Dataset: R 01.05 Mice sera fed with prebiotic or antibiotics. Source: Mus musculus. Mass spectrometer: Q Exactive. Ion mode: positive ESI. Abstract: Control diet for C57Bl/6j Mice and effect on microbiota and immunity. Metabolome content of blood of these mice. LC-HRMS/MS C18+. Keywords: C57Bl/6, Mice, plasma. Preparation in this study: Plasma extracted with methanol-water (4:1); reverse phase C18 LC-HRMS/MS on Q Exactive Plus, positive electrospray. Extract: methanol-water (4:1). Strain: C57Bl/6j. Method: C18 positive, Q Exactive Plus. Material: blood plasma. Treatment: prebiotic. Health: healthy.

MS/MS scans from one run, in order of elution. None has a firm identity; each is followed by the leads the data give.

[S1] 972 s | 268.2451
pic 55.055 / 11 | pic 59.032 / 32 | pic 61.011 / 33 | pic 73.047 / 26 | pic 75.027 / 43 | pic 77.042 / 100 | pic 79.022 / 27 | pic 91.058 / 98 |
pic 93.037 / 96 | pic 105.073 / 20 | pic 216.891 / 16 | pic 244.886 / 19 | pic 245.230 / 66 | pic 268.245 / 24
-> Fragments with one fitting formula: 55.055 C4H7+.

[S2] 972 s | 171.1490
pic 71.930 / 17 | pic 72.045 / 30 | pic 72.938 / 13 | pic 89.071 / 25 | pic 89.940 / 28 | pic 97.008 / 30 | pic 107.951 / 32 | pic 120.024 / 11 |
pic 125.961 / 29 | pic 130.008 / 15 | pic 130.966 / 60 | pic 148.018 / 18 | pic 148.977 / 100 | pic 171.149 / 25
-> Tentative composition C9H19N2O+. Much of the strong signal is not assigned to this ion.

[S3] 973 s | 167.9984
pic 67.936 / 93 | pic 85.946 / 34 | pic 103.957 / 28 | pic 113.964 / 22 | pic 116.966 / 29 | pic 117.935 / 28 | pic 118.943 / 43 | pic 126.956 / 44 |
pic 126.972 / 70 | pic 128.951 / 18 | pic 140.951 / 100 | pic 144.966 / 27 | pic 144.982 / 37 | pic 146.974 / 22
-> Reads as inorganic or metal-containing ion.

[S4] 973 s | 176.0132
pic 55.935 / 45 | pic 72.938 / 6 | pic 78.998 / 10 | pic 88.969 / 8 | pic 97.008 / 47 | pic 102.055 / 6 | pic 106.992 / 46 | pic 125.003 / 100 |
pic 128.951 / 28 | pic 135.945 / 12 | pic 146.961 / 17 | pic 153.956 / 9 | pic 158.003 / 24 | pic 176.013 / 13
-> Losses from the precursor: H2O to 158.003.

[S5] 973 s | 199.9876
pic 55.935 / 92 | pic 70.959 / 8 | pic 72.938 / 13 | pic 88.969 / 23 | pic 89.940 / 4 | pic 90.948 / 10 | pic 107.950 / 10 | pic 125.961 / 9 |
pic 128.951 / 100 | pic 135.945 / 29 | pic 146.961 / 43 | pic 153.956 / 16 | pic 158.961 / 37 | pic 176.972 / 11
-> Reads as inorganic or metal-containing ion.

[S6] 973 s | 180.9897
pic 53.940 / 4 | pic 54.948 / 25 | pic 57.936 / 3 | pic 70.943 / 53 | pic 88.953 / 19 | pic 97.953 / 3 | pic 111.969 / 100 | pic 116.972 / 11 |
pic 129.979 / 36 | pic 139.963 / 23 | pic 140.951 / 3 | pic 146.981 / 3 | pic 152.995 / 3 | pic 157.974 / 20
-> Reads as inorganic or metal-containing ion.

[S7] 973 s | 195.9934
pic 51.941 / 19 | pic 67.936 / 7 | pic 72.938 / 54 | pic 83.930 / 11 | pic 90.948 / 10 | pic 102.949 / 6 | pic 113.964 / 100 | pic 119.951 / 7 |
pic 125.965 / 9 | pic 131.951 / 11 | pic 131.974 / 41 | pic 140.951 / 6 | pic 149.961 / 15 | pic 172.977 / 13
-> Reads as inorganic or metal-containing ion.

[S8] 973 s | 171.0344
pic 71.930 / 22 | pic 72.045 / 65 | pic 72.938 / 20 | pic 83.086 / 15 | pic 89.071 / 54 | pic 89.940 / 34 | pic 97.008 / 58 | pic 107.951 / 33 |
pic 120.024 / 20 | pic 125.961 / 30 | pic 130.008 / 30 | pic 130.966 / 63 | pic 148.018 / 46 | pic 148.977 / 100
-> Unassigned.

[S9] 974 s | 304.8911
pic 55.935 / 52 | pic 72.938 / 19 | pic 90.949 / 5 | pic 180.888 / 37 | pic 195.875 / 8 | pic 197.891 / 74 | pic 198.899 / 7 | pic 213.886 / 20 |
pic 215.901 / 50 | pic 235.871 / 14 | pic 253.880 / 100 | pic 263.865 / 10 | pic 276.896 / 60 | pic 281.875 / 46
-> Reads as inorganic or metal-containing ion.

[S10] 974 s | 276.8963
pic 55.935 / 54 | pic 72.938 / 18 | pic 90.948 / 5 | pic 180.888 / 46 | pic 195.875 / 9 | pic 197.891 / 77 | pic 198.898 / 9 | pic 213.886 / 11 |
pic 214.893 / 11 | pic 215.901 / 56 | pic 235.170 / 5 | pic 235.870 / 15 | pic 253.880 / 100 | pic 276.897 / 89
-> Reads as inorganic or metal-containing ion.

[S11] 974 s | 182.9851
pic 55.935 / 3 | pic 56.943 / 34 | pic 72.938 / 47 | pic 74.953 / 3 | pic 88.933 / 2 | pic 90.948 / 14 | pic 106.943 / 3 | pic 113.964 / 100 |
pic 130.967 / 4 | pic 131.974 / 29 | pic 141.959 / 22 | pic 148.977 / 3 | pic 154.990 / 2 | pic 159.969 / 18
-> Reads as inorganic or metal-containing ion.

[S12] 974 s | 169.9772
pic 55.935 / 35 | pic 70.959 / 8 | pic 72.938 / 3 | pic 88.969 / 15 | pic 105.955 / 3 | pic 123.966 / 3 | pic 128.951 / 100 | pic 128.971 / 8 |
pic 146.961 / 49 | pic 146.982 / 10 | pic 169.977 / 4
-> Reads as inorganic or metal-containing ion.

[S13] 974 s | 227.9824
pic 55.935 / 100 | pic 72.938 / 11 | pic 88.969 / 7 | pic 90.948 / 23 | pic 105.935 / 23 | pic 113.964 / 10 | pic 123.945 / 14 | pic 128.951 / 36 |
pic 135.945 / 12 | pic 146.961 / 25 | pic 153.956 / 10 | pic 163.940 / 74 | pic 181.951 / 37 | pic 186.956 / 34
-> Reads as inorganic or metal-containing ion.

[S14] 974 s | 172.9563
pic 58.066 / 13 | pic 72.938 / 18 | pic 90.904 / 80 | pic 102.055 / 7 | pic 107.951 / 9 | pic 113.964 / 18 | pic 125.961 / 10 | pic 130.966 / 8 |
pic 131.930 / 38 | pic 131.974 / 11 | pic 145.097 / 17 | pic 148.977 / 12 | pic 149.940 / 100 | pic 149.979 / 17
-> Reads as inorganic or metal-containing ion.

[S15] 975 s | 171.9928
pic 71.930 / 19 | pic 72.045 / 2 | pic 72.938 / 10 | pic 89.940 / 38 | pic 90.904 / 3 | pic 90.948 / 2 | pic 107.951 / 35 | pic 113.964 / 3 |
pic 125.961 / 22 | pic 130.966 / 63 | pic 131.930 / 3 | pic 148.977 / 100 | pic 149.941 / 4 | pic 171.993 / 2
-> Reads as inorganic or metal-containing ion.

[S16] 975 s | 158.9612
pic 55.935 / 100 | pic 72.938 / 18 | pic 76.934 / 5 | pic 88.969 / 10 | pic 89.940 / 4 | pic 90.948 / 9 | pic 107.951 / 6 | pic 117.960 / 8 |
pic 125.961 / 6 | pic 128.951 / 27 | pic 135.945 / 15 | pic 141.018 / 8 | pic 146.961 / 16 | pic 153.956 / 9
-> Reads as inorganic or metal-containing ion.

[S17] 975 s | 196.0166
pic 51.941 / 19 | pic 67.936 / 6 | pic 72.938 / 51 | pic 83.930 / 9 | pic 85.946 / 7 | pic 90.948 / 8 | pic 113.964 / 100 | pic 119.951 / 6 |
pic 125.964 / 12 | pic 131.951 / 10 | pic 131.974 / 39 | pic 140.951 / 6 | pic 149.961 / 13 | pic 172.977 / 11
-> Reads as inorganic or metal-containing ion.

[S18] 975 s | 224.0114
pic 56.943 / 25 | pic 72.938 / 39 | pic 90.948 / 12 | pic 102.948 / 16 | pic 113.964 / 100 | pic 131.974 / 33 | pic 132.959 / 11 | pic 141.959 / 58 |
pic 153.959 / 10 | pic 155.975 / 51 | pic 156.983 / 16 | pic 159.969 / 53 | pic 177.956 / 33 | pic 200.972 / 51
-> Reads as inorganic or metal-containing ion.

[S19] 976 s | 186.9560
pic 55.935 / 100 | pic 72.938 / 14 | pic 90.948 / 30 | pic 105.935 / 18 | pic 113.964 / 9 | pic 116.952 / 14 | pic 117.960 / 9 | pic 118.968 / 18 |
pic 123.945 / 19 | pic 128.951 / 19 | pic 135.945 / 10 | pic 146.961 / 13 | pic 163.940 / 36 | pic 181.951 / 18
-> Reads as inorganic or metal-containing ion.

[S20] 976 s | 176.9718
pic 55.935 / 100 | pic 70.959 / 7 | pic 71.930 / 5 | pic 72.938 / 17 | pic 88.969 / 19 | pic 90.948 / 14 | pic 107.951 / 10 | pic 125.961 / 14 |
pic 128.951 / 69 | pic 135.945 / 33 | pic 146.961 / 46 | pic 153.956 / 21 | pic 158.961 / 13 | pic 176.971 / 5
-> Reads as inorganic or metal-containing ion.

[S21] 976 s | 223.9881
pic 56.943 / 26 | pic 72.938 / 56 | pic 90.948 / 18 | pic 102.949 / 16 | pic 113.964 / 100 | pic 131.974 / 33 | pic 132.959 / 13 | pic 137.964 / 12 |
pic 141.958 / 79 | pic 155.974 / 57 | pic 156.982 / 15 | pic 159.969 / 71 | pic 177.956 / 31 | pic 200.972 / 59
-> Reads as inorganic or metal-containing ion.

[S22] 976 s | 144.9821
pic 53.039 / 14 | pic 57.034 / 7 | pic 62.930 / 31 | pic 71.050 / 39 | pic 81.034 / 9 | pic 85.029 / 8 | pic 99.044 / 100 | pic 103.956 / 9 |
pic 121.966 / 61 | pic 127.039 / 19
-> Reads as inorganic or metal-containing ion. A better scan would help confirm this.

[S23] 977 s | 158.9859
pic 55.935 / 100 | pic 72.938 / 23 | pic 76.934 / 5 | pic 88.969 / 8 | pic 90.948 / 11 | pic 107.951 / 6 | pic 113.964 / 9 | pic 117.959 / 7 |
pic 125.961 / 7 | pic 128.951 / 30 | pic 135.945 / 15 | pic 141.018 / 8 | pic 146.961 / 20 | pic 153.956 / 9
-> Reads as inorganic or metal-containing ion.

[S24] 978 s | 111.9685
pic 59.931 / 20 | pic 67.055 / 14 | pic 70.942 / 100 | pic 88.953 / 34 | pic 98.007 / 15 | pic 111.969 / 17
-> Reads as inorganic or metal-containing ion.

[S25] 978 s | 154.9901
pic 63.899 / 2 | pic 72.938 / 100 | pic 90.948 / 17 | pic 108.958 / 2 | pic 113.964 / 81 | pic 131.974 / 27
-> Reads as inorganic or metal-containing ion.

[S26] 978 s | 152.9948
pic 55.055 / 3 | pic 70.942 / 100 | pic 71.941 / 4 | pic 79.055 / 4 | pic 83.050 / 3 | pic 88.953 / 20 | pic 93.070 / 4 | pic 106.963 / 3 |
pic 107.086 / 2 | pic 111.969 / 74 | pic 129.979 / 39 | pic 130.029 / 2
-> Reads as inorganic or metal-containing ion. A better scan would help confirm this.

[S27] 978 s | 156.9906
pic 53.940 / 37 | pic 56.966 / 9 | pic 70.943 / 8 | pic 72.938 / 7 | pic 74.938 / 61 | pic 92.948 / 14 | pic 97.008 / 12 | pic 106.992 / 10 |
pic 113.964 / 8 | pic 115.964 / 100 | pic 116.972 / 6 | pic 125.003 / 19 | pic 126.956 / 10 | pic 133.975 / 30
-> Reads as inorganic or metal-containing ion.

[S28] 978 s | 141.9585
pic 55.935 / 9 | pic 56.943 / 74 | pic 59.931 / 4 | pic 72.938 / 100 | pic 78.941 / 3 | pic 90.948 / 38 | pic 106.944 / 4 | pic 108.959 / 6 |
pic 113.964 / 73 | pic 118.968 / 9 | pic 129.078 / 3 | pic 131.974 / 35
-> Reads as inorganic or metal-containing ion.

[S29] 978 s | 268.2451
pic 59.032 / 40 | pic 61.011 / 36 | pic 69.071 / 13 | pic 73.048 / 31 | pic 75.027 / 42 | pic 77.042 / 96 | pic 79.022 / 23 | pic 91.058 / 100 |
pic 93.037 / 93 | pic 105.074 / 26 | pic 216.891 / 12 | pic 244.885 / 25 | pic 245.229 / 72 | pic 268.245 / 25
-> Unknown.
